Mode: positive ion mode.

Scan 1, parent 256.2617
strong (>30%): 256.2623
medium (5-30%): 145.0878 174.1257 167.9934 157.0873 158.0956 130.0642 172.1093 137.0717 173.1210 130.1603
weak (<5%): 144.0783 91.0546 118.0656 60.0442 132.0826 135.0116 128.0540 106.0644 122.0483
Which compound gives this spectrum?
Low-mass fragments fit 60.0442 C2H6NO+. No formula scored well. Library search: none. It comes off at 10.7 min.

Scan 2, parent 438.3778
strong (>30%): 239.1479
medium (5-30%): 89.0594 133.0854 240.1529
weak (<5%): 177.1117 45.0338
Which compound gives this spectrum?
Likely formula C23H48O6 ([M+NH4]+, ion C23H52NO6+). Likely class: Organooxygen compounds. It comes off at 10.7 min.
Chance of each structure for C23H48O6 [M+NH4]+: 0.13 2-[2-[2-[2-(2-tridecoxyethoxy)ethoxy]ethoxy]ethoxy]ethanol, CCCCCCCCCCCCCOCCOCCOCCOCCOCCO; 0.08 CCCCCCCCCCCC(C)OCCOCCOCCOCCOCCO (in silico); 0.03 CCCCCCCC(CCCCC)OCCOCCOCCOCCOCCO; 0.76 not listed
Annotated peaks: 239.1479 = C10H23O6+

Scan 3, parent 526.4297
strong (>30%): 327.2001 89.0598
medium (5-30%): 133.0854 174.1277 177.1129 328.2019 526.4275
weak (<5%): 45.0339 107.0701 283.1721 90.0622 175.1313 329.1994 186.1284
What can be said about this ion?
Likely formula C27H56O8 ([M+NH4]+, ion C27H60NO8+). Likely class: Organooxygen compounds. It comes off at 10.7 min.
Annotated peaks: 45.0339 = C2H5O+; 174.1277 = C12H16N+; 327.2001 = C14H31O8+; 526.4275 = C27H60NO8+ precursor

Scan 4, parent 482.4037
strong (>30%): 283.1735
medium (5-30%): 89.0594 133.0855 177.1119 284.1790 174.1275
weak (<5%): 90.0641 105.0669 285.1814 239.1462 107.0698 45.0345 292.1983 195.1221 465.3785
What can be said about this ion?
Likely formula C25H52O7 ([M+NH4]+, ion C25H56NO7+). It comes off at 10.8 min.
Chance of each structure for C25H52O7 [M+NH4]+: 0.24 CCCCCCCCCCCCCOCCOCCOCCOCCOCCOCCO; 0.08 CCCCCCCCCCCC(C)OCCOCCOCCOCCOCCOCCO (in silico); 0.68 not listed
Annotated peaks: 174.1275 = C12H16N+; 283.1735 = C12H27O7+

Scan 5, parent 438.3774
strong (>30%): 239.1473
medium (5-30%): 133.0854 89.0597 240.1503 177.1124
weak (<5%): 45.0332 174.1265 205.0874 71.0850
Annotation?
Likely formula C23H48O6 ([M+NH4]+, ion C23H52NO6+). Likely class: Organooxygen compounds. It comes off at 10.8 min.
Chance of each structure for C23H48O6 [M+NH4]+: 0.13 2-[2-[2-[2-(2-tridecoxyethoxy)ethoxy]ethoxy]ethoxy]ethanol, CCCCCCCCCCCCCOCCOCCOCCOCCOCCO; 0.08 CCCCCCCCCCCC(C)OCCOCCOCCOCCOCCO (in silico); 0.03 CCCCCCCC(CCCCC)OCCOCCOCCOCCOCCO; 0.76 not listed
Annotated peaks: 45.0332 = C2H5O+; 239.1473 = C10H23O6+

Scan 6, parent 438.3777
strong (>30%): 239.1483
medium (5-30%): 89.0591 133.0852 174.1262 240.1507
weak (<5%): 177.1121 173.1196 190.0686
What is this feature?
Likely formula C23H48O6 ([M+NH4]+, ion C23H52NO6+). Likely class: Organooxygen compounds. It comes off at 10.8 min.
Chance of each structure for C23H48O6 [M+NH4]+: 0.13 2-[2-[2-[2-(2-tridecoxyethoxy)ethoxy]ethoxy]ethoxy]ethanol, CCCCCCCCCCCCCOCCOCCOCCOCCOCCO; 0.08 CCCCCCCCCCCC(C)OCCOCCOCCOCCOCCO (in silico); 0.03 CCCCCCCC(CCCCC)OCCOCCOCCOCCOCCO; 0.76 not listed
Annotated peaks: 239.1483 = C10H23O6+

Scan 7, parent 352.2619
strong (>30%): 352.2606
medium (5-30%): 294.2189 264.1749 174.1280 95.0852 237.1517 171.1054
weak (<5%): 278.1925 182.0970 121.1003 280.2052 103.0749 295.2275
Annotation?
Low-mass fragments fit 174.1280 C12H16N+, 121.1003 C9H13+, 103.0749 C5H11O2+, 95.0852 C7H11+. No formula scored well. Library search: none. It comes off at 10.8 min.

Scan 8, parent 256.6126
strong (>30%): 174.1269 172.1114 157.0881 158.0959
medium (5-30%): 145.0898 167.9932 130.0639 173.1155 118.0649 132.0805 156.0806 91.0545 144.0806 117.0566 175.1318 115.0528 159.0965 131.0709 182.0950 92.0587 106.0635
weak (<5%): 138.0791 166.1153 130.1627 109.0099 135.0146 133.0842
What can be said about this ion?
No formula scored well. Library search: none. It comes off at 10.8 min.

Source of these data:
Mass spectrometer: ESI-qQTOF Impact II
Sample: extract: ethyl acetate crude extract; run type: medium control; medium: A1 medium; method: positive mode UPLC-MS/MS
Data set: Streptomyces sp. BRA-346 ChemicalElicitation Sup
